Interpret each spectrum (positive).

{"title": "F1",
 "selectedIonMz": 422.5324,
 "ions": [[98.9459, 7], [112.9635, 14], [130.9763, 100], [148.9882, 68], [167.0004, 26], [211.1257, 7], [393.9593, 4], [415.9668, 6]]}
Reads as inorganic or metal-containing ion. (p = 0.80). Retention 258 s.

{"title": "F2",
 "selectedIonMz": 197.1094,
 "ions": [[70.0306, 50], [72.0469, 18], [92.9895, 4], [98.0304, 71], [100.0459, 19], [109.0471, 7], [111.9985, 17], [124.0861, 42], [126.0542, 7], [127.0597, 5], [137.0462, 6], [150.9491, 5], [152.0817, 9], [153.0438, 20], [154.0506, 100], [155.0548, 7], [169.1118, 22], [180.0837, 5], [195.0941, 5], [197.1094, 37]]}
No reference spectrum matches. No formula scored well. Retention 288 s.

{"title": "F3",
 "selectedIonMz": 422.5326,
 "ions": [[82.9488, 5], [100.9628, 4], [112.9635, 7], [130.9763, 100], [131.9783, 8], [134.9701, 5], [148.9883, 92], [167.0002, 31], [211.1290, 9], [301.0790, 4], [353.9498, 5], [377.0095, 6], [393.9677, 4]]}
Reads as inorganic or metal-containing ion. (p = 0.80). Retention 294 s.

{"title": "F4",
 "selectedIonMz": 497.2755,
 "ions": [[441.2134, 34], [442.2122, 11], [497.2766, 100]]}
Best ion formula, uncertain: C26H34N8NaO+. A better scan would help confirm this. (p = 0.78). Retention 339 s.

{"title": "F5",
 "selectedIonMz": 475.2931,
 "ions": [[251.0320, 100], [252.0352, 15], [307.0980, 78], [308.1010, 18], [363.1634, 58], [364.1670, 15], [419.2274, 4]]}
Best ion formula, uncertain: C26H35N8O+. This ion alone may not settle the call. Some main peaks are unassigned, so the spectrum may be mixed. Retention 340 s.

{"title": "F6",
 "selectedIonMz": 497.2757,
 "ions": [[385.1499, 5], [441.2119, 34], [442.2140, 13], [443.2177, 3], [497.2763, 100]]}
Best ion formula, uncertain: C26H34N8NaO+. A better scan would help confirm this. (p = 0.78). Retention 340 s.

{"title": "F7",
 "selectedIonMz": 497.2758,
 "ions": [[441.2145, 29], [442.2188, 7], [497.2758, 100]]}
Best ion formula, uncertain: C26H34N8NaO+. A better scan would help confirm this. Retention 342 s.

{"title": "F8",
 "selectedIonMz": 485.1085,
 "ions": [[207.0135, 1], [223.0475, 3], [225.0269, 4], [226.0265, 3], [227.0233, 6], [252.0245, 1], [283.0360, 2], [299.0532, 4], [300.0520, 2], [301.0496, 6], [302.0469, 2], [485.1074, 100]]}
Reads as siloxane background ion. A better scan would help confirm this. (p = 0.93). Retention 347 s.

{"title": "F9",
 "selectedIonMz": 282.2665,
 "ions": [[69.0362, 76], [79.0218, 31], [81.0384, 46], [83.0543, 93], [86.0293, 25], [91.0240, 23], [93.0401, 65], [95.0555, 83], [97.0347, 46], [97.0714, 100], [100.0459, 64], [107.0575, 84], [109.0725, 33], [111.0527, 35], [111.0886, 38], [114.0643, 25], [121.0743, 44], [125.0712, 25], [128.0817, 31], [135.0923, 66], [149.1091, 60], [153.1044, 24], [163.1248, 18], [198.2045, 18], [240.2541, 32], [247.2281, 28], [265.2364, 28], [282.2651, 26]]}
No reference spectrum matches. No formula scored well. Precursor loses H2O + NH3 to 247.2281. Retention 358 s.

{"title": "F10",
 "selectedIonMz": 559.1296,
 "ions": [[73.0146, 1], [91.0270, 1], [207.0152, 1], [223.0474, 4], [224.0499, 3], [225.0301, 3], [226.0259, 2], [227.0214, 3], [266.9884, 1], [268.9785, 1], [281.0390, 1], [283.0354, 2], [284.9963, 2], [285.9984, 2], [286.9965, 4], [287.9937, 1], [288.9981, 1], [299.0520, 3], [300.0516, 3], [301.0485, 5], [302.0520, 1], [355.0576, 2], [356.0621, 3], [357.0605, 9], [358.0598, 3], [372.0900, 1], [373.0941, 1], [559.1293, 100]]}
Best ion formula, uncertain: C26H25ClN6NaO3S+. A better scan would help confirm this. (p = 0.69). Retention 371 s.
Candidates for C26H25ClN6O3S [M+Na]+, with the chance of each: 0.08 N#CCCN(C1CCCC1)S(=O)(=O)c1ccc(Nc2ncc3c(n2)-c2ccc(Cl)cc2NC(=O)C3)cc1; 0.03 [C-]#[N+]CCN(C1CCCC1)S(=O)(=O)c1ccc(Nc2ncc3c(n2)-c2ccc(Cl)cc2NC(=O)C3)cc1; 0.89 other

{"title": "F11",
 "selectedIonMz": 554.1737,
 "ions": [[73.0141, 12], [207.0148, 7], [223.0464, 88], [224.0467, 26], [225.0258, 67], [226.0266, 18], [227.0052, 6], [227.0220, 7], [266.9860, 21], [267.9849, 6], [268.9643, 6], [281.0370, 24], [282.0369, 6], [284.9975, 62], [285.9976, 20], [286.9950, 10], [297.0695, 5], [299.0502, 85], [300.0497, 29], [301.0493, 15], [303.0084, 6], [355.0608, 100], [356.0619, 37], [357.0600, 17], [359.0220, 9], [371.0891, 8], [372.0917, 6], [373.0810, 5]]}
Best ion formula, uncertain: C26H29ClN7O3S+. This ion alone may not settle the call. (p = 0.66). Retention 372 s.

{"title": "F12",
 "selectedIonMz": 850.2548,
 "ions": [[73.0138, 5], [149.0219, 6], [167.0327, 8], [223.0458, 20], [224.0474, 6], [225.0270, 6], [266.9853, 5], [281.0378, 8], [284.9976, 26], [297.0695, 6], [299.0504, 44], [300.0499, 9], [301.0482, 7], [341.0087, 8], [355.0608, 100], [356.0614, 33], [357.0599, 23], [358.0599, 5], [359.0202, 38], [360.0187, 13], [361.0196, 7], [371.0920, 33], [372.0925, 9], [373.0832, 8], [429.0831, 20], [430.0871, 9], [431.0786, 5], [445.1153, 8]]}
Best ion formula, uncertain: C42H44NO18+. This ion alone may not settle the call. (p = 0.74). Retention 458 s.

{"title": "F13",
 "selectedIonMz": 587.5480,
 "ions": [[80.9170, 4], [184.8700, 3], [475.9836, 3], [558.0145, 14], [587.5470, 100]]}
Reads as inorganic or metal-containing ion. (p = 0.65). Retention 460 s.

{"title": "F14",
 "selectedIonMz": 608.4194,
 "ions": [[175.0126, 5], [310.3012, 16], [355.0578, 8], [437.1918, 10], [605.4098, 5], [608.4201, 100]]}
Best ion formula, uncertain: C31H64NO6P2+. A better scan would help confirm this. Retention 475 s.

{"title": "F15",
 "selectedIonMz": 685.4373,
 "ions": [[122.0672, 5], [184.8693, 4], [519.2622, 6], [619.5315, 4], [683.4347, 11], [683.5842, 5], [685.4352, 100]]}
The ion is C42H63NaO4P+. This ion alone may not settle the call. Retention 490 s.

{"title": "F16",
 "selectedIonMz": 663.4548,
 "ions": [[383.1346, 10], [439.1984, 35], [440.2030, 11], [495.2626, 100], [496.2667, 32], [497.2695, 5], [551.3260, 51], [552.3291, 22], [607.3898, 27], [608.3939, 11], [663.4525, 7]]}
The ion is C42H64O4P+. A better scan would help confirm this. Retention 500 s.

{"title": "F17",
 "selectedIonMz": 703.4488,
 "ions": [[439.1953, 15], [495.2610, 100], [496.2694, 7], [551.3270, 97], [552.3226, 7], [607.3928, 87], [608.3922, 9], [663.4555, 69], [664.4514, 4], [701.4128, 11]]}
Best ion formula, uncertain: C42H65NaO5P+. (p = 0.87). Retention 507 s.

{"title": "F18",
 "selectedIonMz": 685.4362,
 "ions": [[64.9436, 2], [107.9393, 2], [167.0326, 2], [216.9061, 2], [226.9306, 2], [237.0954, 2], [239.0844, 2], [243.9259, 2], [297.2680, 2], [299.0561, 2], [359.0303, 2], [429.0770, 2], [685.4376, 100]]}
The ion is C42H63NaO4P+. This ion alone may not settle the call. Retention 535 s.

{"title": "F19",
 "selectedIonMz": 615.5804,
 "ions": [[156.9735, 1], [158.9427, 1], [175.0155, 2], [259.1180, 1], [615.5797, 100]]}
Best ion formula, uncertain: C38H76N2NaO2+. A better scan would help confirm this. Retention 537 s.

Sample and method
Mass spectrometer: impact HD
Study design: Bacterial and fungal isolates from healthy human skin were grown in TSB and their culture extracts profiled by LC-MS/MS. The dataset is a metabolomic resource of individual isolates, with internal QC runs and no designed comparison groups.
Run details: run type: pooled QC
Project: Human Skin Microbiome Isolates
